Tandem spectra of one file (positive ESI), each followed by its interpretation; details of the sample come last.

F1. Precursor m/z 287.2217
111.117, 999 [C8H15+]
69.070, 830 [C5H9+]
112.896, 430
62.901, 219
93.089, 215
226.097, 212
239.936, 207
Call: [M+H]+ of C16H30O4; best candidate, uncertain: 2,2,4-Trimethyl-1,3-pentadienol diisobutyrate, CC(C)C(=O)OCC(C)(C)C(OC(=O)C(C)C)C(C)C. Likely class: Carboxylic acids and derivatives. This scan alone may not settle the call. (p = 0.52). Elutes at 19.0 min. CE 35.
Candidates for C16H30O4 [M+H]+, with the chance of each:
  2,2,4-Trimethyl-1,3-pentadienol diisobutyrate, CC(C)C(=O)OCC(C)(C)C(OC(=O)C(C)C)C(C)C 0.52
  2,4,4-trimethylpentane-1,3-diyl bis(2-methylpropanoate), CC(C)C(=O)OCC(C)C(OC(=O)C(C)C)C(C)(C)C 0.03
  something else 0.45

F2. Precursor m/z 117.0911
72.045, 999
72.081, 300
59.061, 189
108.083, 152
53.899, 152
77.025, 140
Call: C6H13O2+; most likely C6H12O2 as [M+H]+. No structure assigned. Much of the strong signal is not assigned to this ion. Elutes at 19.0 min. CE 35.

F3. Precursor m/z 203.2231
112.113, 999
129.139, 704 [C7H17N2+ (piece *CCCCNCCCN)]
84.081, 393 [C5H10N+]
58.065, 143 [C3H8N+]
105.125, 70
70.966, 64
91.932, 64
149.152, 61
Call: [M+H]+ of C10H26N4: Spermine, NCCCNCCCCNCCCN. Likely class: Organonitrogen compounds. (p = 0.92). Elutes at 19.0 min. CE 35.
Candidates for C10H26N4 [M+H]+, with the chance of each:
  Spermine, NCCCNCCCCNCCCN 0.92
  something else 0.08

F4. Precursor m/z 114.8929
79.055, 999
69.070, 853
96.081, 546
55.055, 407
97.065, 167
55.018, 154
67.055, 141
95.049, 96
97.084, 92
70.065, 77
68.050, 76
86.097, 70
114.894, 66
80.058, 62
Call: No confident match or formula. The spectrum may be mixed. Elutes at 19.0 min. CE 35.

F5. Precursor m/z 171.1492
72.045, 999 [C3H6NO+ (C6H13N lost)]
89.071, 671 [C3H9N2O+ (C6H10 lost)]
171.149, 521 [precursor]
112.896, 470
55.055, 398 [C4H7+]
83.086, 303 [C6H11+ (C3H8N2O lost)]
69.070, 273 [C5H9+]
141.932, 233
61.948, 231
94.930, 231
82.092, 208
133.005, 196
72.057, 182
71.058, 182
Call: [M+H]+ of C9H18N2O; best candidate, uncertain: 3-Cyclohexyl-1,1-dimethylurea, CN(C)C(=O)NC1CCCCC1. (p = 0.58). Elutes at 19.0 min. CE 35.
Candidates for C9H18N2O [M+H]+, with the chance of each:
  3-Cyclohexyl-1,1-dimethylurea, CN(C)C(=O)NC1CCCCC1 0.58
  N,N,4,4,6-pentamethyl-5,6-dihydro-1,3-oxazin-2-amine, CC1CC(C)(C)N=C(N(C)C)O1 0.05
  something else 0.37

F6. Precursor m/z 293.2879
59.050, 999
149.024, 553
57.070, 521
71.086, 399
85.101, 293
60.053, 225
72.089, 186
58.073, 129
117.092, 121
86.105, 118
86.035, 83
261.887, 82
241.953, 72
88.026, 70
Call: C16H38NO3+; most likely C16H34O3 as [M+NH4]+. No structure assigned. What was isolated is the M+1 isotope of that ion. (p = 0.89). Elutes at 19.0 min. CE 35.

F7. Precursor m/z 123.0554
123.056, 999 [precursor]
80.050, 681 [C5H6N+ (HNCO lost)]
96.045, 196 [C5H6NO+ (HCN lost)]
104.071, 152
56.050, 117 [C3H6N+ (C3HNO lost)]
83.037, 112
88.862, 110
86.069, 105
97.973, 102
58.992, 95
Call: [M+H]+ of C6H6N2O; best candidate, uncertain: Nicotinamide, NC(=O)c1cccnc1. (p = 0.61). Elutes at 19.0 min. CE 35.
Candidates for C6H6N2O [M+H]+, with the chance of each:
  Nicotinamide, NC(=O)c1cccnc1 0.61
  Isonicotinamide, NC(=O)c1ccncc1 0.28
  4H-pyrrolo[1,2-e][1,2,5]oxadiazine, C1=NOc2cccn2C1 0.04
  something else 0.07

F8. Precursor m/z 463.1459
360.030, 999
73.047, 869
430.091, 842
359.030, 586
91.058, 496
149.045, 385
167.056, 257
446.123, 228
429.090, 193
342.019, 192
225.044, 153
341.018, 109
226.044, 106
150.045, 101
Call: Likely siloxane background ion. (p = 0.95). Elutes at 19.0 min. CE 35.

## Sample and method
Source: Vibrio cholerae
MS platform: Thermo Fusion Orbitrap
Material: bacterial cells
Method: hilic pos
Strain: N16961 background
Project: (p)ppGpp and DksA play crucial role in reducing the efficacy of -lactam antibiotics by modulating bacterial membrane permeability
